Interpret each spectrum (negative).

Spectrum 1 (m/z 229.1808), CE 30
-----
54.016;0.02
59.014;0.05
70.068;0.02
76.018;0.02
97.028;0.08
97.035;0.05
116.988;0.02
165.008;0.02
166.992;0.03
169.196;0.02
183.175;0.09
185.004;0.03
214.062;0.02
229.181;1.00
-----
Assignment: Best ion formula, uncertain: C13H25O3-. Eluted at 517 s.

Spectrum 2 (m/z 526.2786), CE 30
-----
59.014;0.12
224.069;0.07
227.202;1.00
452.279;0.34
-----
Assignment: Probably PC 14:0, C22H44NO8P, as [M+HCOO]-. The spectrum may be mixed. Eluted at 518 s.
Annotated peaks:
- 59.014 C2H3O2-
- 224.069 C7H15NO5P-
- 227.202 C14H27O2-
- 452.279 C21H43NO7P- (loss of C2H2O3)

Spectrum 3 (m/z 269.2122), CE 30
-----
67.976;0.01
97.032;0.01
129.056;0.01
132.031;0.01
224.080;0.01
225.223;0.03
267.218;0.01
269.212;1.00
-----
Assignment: Best ion formula, uncertain: C16H29O3-. Eluted at 521 s.

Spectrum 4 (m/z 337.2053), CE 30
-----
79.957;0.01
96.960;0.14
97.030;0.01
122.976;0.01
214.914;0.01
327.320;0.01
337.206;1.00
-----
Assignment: Likely 2-tetradecoxyethyl hydrogen sulfate, CCCCCCCCCCCCCCOCCOS(=O)(=O)O or a close isomer (C16H34O5S, [M-H]-). Class: Organic sulfuric acids and derivatives. Eluted at 524 s.
Chance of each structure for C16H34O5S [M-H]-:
- 2-tetradecoxyethyl hydrogen sulfate, CCCCCCCCCCCCCCOCCOS(=O)(=O)O: 78%
- not listed: 22%
Annotated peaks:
- 96.960 HO4S-
- 97.030 C5H5O2-
- 122.976 C2H3O4S-
- 337.206 C16H33O5S- precursor

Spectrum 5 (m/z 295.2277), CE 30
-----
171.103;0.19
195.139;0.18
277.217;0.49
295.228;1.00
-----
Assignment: A weak lead: FA 18:2;O, C18H32O3, [M-H]-. Eluted at 524 s.
Annotated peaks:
- 171.103 C9H15O3-
- 195.139 C12H19O2-
- 277.217 C18H29O2- (loss of H2O)
- 295.228 C18H31O3- precursor

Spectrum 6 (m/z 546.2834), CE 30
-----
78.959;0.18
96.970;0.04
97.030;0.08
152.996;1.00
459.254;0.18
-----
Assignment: A weak lead: LPS 20:3, C26H46NO9P, [M-H]-. Eluted at 527 s.
Annotated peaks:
- 78.959 O3P-
- 96.970 H2O4P-
- 97.030 C5H5O2-
- 152.996 C3H6O5P-
- 459.254 C23H40O7P- (loss of C3H5NO2)

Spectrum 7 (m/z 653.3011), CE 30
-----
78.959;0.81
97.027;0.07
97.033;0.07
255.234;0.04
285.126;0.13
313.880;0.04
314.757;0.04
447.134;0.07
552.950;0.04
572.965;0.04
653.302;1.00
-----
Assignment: Best ion formula, uncertain: C33H51O9P2-. Eluted at 528 s.
Annotated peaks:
- 78.959 O3P-
- 255.234 C16H31O2-
- 285.126 C14H22O4P-
- 447.134 C19H29O8P2-
- 653.302 C33H51O9P2- precursor

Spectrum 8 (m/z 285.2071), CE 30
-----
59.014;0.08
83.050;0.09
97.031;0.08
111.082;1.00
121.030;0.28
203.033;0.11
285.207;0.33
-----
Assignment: Best ion formula, uncertain: C16H29O4-. Eluted at 531 s.
Annotated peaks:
- 59.014 C2H3O2-
- 83.050 C5H7O-
- 97.031 C5H5O2-
- 111.082 C7H11O-
- 121.030 C7H5O2-
- 285.207 C16H29O4- precursor

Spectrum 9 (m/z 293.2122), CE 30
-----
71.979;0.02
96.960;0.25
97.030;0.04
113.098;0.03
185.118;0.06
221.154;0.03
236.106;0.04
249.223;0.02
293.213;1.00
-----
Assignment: Ion formula C18H29O3-; adduct and structure open. Eluted at 531 s.

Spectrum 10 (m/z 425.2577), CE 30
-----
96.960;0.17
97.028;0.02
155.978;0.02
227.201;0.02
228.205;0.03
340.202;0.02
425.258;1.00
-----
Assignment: Tentative formulas, best first: C20H41O7S-, score 0.09. Eluted at 533 s.

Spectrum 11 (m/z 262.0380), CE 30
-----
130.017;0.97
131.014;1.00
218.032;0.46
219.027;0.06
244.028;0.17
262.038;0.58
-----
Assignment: Likely metal adduct ion. Eluted at 534 s.

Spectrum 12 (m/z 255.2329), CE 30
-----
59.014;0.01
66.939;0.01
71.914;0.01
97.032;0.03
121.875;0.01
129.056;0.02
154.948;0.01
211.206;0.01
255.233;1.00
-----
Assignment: Best ion formula, uncertain: C16H31O2-. Eluted at 536 s.

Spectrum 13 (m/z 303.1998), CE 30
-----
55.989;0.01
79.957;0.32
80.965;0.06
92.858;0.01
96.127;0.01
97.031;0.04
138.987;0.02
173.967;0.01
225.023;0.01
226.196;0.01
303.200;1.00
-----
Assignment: Tentative formulas, best first: C16H31O3S-, score 0.67. The first would be C16H32O3S as [M-H]-. Assuming C16H31O3S-: assigned ions: 97.031 C5H5O2-, 80.965 HO3S-. Eluted at 538 s.

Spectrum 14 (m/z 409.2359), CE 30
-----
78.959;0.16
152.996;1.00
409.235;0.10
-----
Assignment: Probably LPA 16:0, C19H39O7P, as [M-H]-. Eluted at 538 s.
Annotated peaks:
- 78.959 O3P-
- 152.996 C3H6O5P-
- 409.235 C19H38O7P- precursor

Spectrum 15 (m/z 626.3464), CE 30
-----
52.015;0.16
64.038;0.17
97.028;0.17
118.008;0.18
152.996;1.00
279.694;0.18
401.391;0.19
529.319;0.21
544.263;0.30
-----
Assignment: A weak lead: LPS 26:5, C32H54NO9P, [M-H]-. Eluted at 539 s.
Annotated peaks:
- 152.996 C3H6O5P-
- 544.263 C30H41O7P-•

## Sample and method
Species: Mus musculus
Acquired on: Thermo Q Exactive Plus Orbitrap
Study design: Mouse N2A cells lacking Piezo1 were transfected with an empty tdTomato vector (mock), TMEM120A or TMEM120B. Lipid profiles were compared to test whether TMEM120A changes cellular lipid content, which could explain its inhibition of PIEZO2 channels.
Preparation in this study: Cell pellets extracted with methyl-tert-butyl ether in HCl/methanol with SPLASH lipid standards; organic phase dried. Reversed-phase C18 LC (Vanquish Horizon), Q Exactive Plus, positive and negative modes, ddMS2.
Material: Neuro2A cells
Time: 48 hours after transfection
Strain: N2A Piezo1 knockout cell line
Method: negative ionization, reversed phase lipidomics
Dataset: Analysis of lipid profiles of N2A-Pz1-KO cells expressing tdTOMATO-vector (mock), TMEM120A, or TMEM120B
